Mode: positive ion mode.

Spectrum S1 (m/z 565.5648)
176.063	8
245.113	14
281.297	19
282.278	100 "C18H36NO+"
283.277	12
299.305	21 "C18H39N2O+"
309.315	11 "C21H41O+"
310.309	88 "C20H40NO+"
311.310	25
327.334	15 "C20H43N2O+"
-> [M+H]+ of C36H72N2O2; a weak lead is N-[2-(hexadecanoylamino)ethyl]octadecanamide, CCCCCCCCCCCCCCCCCC(=O)NCCNC(=O)CCCCCCCCCCCCCCC or something close to it. A better scan would help confirm this. (p = 0.69). RT = 533 s.
Candidates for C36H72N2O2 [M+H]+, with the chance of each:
- N-[2-(hexadecanoylamino)ethyl]octadecanamide, CCCCCCCCCCCCCCCCCC(=O)NCCNC(=O)CCCCCCCCCCCCCCC (0.69)
- none of these (0.31)

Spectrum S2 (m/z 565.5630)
176.141	9
245.114	15
281.291	16
282.279	100 "C18H36NO+"
283.280	10
299.304	14 "C18H39N2O+"
309.324	15 "C20H41N2+"
310.309	79 "C20H40NO+"
311.311	14
327.337	19 "C20H43N2O+"
-> Likely N-[2-(hexadecanoylamino)ethyl]octadecanamide, CCCCCCCCCCCCCCCCCC(=O)NCCNC(=O)CCCCCCCCCCCCCCC or a close isomer (C36H72N2O2, [M+H]+). (p = 0.71). RT = 537 s.
Candidates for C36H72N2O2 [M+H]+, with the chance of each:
- N-[2-(hexadecanoylamino)ethyl]octadecanamide, CCCCCCCCCCCCCCCCCC(=O)NCCNC(=O)CCCCCCCCCCCCCCC (0.71)
- none of these (0.29)

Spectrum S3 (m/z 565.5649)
169.135	4
281.295	20 "C18H37N2+"
282.278	89 "C18H36NO+"
283.284	22
299.303	7 "C18H39N2O+"
309.321	8
310.310	100 "C20H40NO+"
311.315	22
327.332	16
562.411	6
-> Likely N-[2-(hexadecanoylamino)ethyl]octadecanamide, CCCCCCCCCCCCCCCCCC(=O)NCCNC(=O)CCCCCCCCCCCCCCC or a close isomer (C36H72N2O2, [M+H]+). Class: Fatty Acyls. A better scan would help confirm this. (p = 0.74). RT = 553 s.
Candidates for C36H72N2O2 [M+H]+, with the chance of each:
- N-[2-(hexadecanoylamino)ethyl]octadecanamide, CCCCCCCCCCCCCCCCCC(=O)NCCNC(=O)CCCCCCCCCCCCCCC (0.74)
- none of these (0.26)

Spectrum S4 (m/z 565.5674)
281.294	20 "C18H37N2+"
282.279	95 "C18H36NO+"
283.283	19
299.303	24 "C18H39N2O+"
300.307	4
309.325	20 "C20H41N2+"
310.310	100 "C20H40NO+"
311.307	18
327.337	22 "C20H43N2O+"
562.405	4
-> Likely N-[2-(hexadecanoylamino)ethyl]octadecanamide, CCCCCCCCCCCCCCCCCC(=O)NCCNC(=O)CCCCCCCCCCCCCCC or a close isomer (C36H72N2O2, [M+H]+). Class: Fatty Acyls. (p = 0.73). RT = 555 s.
Candidates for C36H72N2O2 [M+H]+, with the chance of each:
- N-[2-(hexadecanoylamino)ethyl]octadecanamide, CCCCCCCCCCCCCCCCCC(=O)NCCNC(=O)CCCCCCCCCCCCCCC (0.73)
- none of these (0.27)

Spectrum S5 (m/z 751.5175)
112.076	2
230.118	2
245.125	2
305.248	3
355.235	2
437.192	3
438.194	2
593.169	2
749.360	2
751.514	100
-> Ion formula probably C37H76NaO13+. Another ion of the same compound would help confirm this. RT = 561 s

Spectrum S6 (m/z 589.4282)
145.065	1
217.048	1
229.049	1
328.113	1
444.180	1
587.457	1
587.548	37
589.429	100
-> Ion formula probably C30H62NaO9+. Another ion of the same compound would help confirm this. RT = 587 s

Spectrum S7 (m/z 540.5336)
133.085	18
256.262	100 "C16H34NO+"
257.265	18
274.271	11
282.282	22
283.264	34
284.293	36 "C18H38NO+"
311.294	68 "C20H39O2+"
312.294	15
540.530	47 "C34H70NO3+ precursor"
-> Ion formula probably C34H70NO3+. A better scan would help confirm this. (p = 0.86). RT = 593 s

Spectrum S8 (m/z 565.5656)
281.292	11
282.278	100 "C18H36NO+"
283.285	15
284.289	7
299.306	32 "C18H39N2O+"
309.323	7
310.310	90 "C20H40NO+"
311.313	24
327.334	33 "C20H43N2O+"
520.271	5
-> Likely N-[2-(hexadecanoylamino)ethyl]octadecanamide, CCCCCCCCCCCCCCCCCC(=O)NCCNC(=O)CCCCCCCCCCCCCCC or a close isomer (C36H72N2O2, [M+H]+). (p = 0.72). RT = 597 s.
Candidates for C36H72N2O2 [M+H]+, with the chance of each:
- N-[2-(hexadecanoylamino)ethyl]octadecanamide, CCCCCCCCCCCCCCCCCC(=O)NCCNC(=O)CCCCCCCCCCCCCCC (0.72)
- none of these (0.28)

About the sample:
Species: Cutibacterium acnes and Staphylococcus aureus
Mass spectrometer: maXis
Preparation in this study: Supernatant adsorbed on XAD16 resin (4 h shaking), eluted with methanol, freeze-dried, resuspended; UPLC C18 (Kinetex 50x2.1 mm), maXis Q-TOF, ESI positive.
Sample metadata: method: C18 reversed phase, ESI positive, maXis Q-TOF; treatment: coculture; material: culture supernatant XAD16 extract; medium: BHI liquid medium; strain: KPA171202 and JE2; setting: anaerobic culture
Study: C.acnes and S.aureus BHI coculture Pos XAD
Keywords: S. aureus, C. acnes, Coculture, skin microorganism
